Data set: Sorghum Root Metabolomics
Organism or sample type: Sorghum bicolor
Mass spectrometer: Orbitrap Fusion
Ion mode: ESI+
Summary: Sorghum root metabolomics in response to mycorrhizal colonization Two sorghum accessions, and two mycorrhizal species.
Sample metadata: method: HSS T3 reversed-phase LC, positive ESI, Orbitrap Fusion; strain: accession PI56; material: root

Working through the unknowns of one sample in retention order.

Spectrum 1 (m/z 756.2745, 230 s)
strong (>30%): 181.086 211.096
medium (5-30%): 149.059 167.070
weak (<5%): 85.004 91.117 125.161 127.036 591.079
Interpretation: Low-mass fragments fit 167.070 C9H11O3+. Tentative formulas, best first: C25H51NNaO23+ (75% of fragment height). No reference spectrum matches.

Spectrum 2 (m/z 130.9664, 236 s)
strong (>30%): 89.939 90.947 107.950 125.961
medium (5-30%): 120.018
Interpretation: Likely inorganic or metal-containing ion. Confidence 0.80.

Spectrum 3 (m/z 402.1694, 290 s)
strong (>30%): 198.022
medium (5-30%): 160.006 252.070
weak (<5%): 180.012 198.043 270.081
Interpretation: Tentative formulas, best first: C17H28N3O6S+ (82% of fragment height). Top candidate: [M+H]+ of C17H27N3O6S. If C17H28N3O6S+: main product ions: 198.022 C8H8NO3S+, 160.006 C5H6NO3S+. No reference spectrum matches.

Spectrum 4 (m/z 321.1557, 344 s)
strong (>30%): 147.044 [C9H7O2+]
medium (5-30%): 175.118 [C6H15N4O2+]
weak (<5%): 111.866 116.070 293.930
Interpretation: C15H21N4O4+; most likely C15H20N4O4 as [M+H]+. No structure assigned. Confidence 0.81.
Ranked candidates for C15H20N4O4 [M+H]+: N=C(N)NCCCC(NC(=O)C=Cc1ccc(O)cc1)C(=O)O (in silico) (14%); other (86%)

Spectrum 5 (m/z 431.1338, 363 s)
strong (>30%): 269.081 [C16H13O4+]
medium (5-30%): 148.520 173.505
weak (<5%): 80.729 158.729
Interpretation: C22H23O9+; most likely C22H22O9 as [M+H]+. No structure assigned. A better scan would help confirm this. Confidence 0.81.
Ranked candidates for C22H22O9 [M+H]+: Ononin, COc1ccc(-c2coc3cc(OC4OC(CO)C(O)C(O)C4O)ccc3c2=O)cc1 (32%); COc1ccc(-c2cc(=O)oc3cc(OC4OC(CO)C(O)C(O)C4O)ccc23)cc1 (3%); other (65%)

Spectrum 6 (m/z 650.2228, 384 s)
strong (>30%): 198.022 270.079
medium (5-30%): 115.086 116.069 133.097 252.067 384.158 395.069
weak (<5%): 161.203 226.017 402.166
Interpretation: Low-mass fragments fit 133.097 C5H13N2O2+, 115.086 C5H11N2O+. No formula scored well. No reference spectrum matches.

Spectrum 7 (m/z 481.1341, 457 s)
strong (>30%): 153.018 [C7H5O4+]
medium (5-30%): 149.060 [C9H9O2+] 301.072
weak (<5%): 150.063 178.058 181.086 209.080 [C11H13O4+] 303.708 324.341
Interpretation: Ion formula probably C22H25O12+. Confidence 0.84.

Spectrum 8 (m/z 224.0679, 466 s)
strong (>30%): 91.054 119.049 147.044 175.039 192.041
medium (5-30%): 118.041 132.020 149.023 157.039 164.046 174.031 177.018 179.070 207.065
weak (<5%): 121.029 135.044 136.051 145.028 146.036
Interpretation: Precursor loses CH4O to 192.041, C2H4O2 to 164.046. Low-mass fragments fit 91.054 C7H7+. Tentative formulas, best first: C7H15NO5P+ (89% of fragment height). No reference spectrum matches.

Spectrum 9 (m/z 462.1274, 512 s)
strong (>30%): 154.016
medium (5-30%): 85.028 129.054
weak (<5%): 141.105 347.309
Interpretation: Low-mass fragments fit 129.054 C6H9O3+, 85.028 C4H5O2+. No formula scored well. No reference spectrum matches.

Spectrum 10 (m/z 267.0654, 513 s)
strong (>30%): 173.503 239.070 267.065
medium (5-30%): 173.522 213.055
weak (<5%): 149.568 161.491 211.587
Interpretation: Ion formula C16H11O4+; adduct and structure open.

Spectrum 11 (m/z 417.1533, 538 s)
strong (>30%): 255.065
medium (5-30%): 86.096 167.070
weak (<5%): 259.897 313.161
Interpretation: Low-mass fragments fit 167.070 C9H11O3+, 86.096 C5H12N+. No formula scored well. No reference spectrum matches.

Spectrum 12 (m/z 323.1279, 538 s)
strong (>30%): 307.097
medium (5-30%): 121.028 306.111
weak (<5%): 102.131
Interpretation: C20H19O4+; most likely C20H18O4 as [M+H]+. No structure assigned.

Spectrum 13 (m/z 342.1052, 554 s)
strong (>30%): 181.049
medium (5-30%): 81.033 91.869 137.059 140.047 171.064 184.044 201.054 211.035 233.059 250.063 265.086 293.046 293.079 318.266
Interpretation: C19H17O6+; most likely C19H16O6 as [M+H]+. No structure assigned. The selected precursor is its M+1 isotope peak. Confidence 0.72.

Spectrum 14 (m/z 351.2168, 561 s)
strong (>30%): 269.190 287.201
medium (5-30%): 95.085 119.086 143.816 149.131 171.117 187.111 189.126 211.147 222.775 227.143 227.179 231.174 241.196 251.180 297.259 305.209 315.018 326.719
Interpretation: C20H31O5+; most likely C20H30O5 as [M+H]+. No structure assigned.

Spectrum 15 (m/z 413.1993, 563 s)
strong (>30%): 97.064 [C6H9O+] 109.064 [C7H9O+] 201.163 [C15H21+] 271.205 [C19H27O+] 297.221 315.232 333.243
medium (5-30%): 119.085 [C9H11+] 121.101 [C9H13+] 145.101 [C11H13+] 147.116 [C11H15+] 159.117 [C12H15+] 161.132 [C12H17+] 171.116 [C13H15+] 173.132 [C13H17+] 175.148 [C13H19+] 177.127 [C12H17O+] 185.132 [C14H17+] 187.148 [C14H19+] 189.128 189.164 [C14H21+] 197.133 [C15H17+] 211.148 [C16H19+] 213.163 [C16H21+] 215.180 239.179 [C18H23+] 253.195 [C19H25+] 279.210
Interpretation: C21H33O6S+; most likely C21H32O6S as [M+H]+. No structure assigned. Confidence 0.99.
